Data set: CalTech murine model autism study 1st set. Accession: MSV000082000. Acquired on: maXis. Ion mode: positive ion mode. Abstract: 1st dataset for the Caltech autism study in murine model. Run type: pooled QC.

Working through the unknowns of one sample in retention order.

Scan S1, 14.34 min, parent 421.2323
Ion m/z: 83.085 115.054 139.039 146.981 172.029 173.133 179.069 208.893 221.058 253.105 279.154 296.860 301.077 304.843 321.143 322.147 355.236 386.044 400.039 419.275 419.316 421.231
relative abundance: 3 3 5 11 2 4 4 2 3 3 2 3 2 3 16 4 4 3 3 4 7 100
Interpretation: Tentatively Tri(butoxyethyl)phosphate, CCCCOCCOP(=O)(OCCOCCCC)OCCOCCCC (C18H39O7P, [M+Na]+).

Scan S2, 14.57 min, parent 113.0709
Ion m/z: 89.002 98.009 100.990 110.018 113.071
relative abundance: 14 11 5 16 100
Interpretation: Tentative composition C5H9N2O+.

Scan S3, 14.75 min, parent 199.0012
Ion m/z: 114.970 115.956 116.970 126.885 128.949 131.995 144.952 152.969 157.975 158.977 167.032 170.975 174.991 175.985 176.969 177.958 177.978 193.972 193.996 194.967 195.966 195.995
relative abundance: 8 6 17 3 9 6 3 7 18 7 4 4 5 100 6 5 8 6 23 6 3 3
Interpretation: Reads as inorganic or metal-containing ion. A better scan would help confirm this. Estimated probability 0.78.
